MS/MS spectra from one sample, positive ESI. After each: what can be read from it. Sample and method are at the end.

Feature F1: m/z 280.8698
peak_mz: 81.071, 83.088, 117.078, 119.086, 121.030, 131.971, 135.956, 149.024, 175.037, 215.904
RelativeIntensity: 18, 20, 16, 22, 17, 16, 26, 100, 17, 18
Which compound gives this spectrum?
Not annotated. Observed at 0.2 min.

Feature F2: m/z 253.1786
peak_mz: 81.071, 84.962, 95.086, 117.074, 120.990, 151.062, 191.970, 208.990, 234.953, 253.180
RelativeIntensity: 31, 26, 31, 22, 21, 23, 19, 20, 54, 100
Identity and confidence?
Small ions: 95.086 C7H11+, 81.071 C6H9+. Observed at 0.3 min.

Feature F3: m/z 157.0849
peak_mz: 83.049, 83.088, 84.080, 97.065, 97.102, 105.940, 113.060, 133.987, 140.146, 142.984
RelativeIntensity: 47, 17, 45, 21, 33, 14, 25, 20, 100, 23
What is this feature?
Losses from the precursor: C2H4O2 to 97.065. Small ions: 84.080 C5H10N+. Often a marker: 84.080 (lysine or pipecolate immonium); isomers are possible. Observed at 0.3 min.

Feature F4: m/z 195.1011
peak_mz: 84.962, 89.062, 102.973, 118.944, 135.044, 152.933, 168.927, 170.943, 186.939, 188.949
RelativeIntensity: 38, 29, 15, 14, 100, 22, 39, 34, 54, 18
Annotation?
Ion formula probably C11H15O3+. Some main peaks are unassigned, so the spectrum may be mixed. Observed at 0.3 min.

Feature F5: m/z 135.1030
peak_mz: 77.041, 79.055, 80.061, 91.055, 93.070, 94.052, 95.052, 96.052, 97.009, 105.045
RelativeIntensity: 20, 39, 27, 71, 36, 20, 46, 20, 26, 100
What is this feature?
Small ions: 93.070 C7H9+, 91.055 C7H7+, 79.055 C6H7+. Often a marker: 91.055 (benzyl or tropylium); isomers are possible. Observed at 0.3 min.

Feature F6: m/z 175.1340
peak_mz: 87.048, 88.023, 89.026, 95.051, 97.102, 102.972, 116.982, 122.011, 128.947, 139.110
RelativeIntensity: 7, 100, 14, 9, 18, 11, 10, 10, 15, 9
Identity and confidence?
Small ions: 97.102 C7H13+. Observed at 0.4 min.

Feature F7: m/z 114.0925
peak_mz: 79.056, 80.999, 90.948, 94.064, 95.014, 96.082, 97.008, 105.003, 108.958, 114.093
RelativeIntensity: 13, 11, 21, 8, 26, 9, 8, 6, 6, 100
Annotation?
Losses from the precursor: H2O to 96.082, H2O + NH3 to 79.056. Small ions: 96.082 C6H10N+. Observed at 0.4 min.

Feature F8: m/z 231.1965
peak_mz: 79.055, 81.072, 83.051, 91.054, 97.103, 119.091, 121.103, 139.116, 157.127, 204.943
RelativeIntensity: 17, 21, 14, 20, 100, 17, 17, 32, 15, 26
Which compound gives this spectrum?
Unknown. Observed at 0.4 min.

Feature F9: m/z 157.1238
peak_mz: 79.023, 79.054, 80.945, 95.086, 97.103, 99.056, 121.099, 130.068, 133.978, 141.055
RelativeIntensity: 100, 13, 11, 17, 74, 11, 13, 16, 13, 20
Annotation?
Losses from the precursor: C2H4O2 to 97.103. Small ions: 95.086 C7H11+. Observed at 0.4 min.

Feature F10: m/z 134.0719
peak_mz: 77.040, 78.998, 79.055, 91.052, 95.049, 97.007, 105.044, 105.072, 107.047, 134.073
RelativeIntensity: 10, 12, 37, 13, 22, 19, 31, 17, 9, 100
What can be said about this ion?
Small ions: 79.055 C6H7+. Ranked ion formulas (unconfirmed): C7H8N3+, score 0.40. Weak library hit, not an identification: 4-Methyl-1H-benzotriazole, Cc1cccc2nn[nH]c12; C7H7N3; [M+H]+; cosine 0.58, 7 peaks. Observed at 0.4 min.

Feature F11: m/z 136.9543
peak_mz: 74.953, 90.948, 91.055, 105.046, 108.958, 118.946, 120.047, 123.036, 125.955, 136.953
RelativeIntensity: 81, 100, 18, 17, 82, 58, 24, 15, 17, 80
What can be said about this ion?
Reads as inorganic or metal-containing ion. Observed at 0.4 min.

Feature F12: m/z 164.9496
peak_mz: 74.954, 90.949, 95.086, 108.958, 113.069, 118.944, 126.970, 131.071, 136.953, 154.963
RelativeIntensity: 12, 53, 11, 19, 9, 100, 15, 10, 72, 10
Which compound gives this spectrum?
Reads as inorganic or metal-containing ion. This scan alone may not settle the call. Observed at 0.5 min.

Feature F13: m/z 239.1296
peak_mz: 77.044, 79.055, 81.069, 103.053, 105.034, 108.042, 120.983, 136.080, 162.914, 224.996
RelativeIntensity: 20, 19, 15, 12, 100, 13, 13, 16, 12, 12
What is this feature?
Small ions: 79.055 C6H7+. Ranked ion formulas (unconfirmed): C13H19O4+, score 0.09. Observed at 0.5 min.

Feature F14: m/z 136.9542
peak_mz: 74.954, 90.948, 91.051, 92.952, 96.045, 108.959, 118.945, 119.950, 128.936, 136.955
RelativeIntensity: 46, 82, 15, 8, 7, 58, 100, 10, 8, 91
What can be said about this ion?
Reads as inorganic or metal-containing ion. Observed at 0.9 min.

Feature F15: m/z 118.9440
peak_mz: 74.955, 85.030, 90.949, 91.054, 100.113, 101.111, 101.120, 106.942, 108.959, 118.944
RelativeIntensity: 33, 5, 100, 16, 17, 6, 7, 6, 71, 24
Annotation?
Reads as inorganic or metal-containing ion. Observed at 0.9 min.

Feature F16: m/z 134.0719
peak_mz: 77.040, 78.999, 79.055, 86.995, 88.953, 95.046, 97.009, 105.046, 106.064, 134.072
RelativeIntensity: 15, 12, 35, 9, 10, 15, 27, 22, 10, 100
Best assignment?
Likely formula C7H7N3 ([M+H]+, ion C7H8N3+). Observed at 1.0 min.

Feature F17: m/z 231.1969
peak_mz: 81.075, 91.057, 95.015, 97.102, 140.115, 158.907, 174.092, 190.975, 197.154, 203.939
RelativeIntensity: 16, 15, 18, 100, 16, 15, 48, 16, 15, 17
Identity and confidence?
Small ions: 97.102 C7H13+. Observed at 1.0 min.

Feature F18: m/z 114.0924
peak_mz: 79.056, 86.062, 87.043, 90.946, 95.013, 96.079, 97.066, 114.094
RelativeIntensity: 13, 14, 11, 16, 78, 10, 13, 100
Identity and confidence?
Losses from the precursor: NH3 to 97.066, C2H4 to 86.062, H2O + NH3 to 79.056. Small ions: 97.066 C6H9O+. Observed at 1.2 min.

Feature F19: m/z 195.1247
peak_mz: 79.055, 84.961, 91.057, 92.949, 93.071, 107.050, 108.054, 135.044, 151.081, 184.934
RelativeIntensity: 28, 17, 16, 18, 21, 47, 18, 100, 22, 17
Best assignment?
Ranked ion formulas (unconfirmed): C9H15N4O+, score 0.11. Observed at 1.2 min.

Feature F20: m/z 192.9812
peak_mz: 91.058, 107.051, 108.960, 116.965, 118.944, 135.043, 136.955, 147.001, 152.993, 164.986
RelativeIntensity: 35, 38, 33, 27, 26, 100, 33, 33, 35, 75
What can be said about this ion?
Reads as inorganic or metal-containing ion. This scan alone may not settle the call. Observed at 1.3 min.

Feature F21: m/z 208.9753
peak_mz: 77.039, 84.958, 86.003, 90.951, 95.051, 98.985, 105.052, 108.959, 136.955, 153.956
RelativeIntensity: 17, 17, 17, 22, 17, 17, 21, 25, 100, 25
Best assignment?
Unknown. Observed at 1.3 min.

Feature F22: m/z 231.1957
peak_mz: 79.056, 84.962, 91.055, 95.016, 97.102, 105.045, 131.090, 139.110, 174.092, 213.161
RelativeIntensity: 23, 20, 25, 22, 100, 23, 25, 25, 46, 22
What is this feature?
Ion formula probably C13H27O3+. Some main peaks are unassigned, so the spectrum may be mixed. Observed at 1.5 min.

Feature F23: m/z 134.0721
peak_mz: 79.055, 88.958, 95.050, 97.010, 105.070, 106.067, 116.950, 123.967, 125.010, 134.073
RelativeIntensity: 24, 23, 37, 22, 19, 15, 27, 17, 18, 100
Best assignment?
Ion formula probably C7H8N3+. This scan alone may not settle the call. Some main peaks are unassigned, so the spectrum may be mixed. Observed at 1.6 min.

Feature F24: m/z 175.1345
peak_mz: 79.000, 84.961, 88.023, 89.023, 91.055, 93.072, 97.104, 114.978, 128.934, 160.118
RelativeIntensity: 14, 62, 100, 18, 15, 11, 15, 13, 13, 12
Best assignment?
No annotation. Observed at 1.8 min.

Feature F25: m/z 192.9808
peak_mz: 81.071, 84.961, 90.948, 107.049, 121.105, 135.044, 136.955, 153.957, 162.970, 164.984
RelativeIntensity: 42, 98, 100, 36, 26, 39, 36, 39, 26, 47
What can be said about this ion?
Reads as inorganic or metal-containing ion. This scan alone may not settle the call. Observed at 1.9 min.

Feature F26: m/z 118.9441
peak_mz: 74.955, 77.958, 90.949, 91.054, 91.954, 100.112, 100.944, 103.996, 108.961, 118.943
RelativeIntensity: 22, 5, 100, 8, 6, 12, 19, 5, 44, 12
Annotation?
Reads as inorganic or metal-containing ion. Observed at 2.0 min.

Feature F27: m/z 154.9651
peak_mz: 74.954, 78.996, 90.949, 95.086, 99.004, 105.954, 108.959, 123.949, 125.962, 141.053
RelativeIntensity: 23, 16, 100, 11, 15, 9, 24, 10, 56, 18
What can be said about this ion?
Losses from the precursor: CH2O2 to 108.959, CH2O2 + H2O to 90.949. Observed at 2.2 min.

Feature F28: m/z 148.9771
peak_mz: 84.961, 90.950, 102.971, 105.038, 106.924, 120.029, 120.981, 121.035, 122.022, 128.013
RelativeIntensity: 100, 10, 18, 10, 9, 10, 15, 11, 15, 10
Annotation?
Reads as inorganic or metal-containing ion. This scan alone may not settle the call. Observed at 2.3 min.

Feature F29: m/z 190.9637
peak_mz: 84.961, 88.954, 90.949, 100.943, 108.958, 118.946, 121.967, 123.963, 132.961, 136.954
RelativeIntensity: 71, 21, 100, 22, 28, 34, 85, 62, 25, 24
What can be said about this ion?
Reads as inorganic or metal-containing ion. This scan alone may not settle the call. Observed at 2.3 min.

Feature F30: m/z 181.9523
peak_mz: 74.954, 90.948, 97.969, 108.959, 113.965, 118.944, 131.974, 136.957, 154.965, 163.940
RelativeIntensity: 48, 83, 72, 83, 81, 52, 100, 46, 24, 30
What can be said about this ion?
Reads as inorganic or metal-containing ion. Observed at 2.3 min.

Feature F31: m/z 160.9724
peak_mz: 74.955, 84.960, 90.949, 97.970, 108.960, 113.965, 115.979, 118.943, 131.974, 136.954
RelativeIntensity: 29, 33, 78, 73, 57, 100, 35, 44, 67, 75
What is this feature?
Reads as inorganic or metal-containing ion. Observed at 2.3 min.

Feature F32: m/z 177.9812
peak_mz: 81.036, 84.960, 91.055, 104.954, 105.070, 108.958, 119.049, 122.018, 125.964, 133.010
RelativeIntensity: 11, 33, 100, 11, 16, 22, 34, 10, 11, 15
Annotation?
Not annotated. Observed at 2.3 min.

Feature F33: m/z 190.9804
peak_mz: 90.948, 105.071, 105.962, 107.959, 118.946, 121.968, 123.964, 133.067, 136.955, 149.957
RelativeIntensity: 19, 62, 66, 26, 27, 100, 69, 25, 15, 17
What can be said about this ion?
Unassigned. Observed at 2.5 min.

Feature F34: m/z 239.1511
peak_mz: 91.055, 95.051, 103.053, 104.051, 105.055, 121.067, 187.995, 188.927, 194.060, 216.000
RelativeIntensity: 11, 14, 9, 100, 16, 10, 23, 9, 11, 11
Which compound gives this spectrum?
Small ions: 91.055 C7H7+. Observed at 2.6 min.

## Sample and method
MS platform: maXis
Sample: run type: blank
Study: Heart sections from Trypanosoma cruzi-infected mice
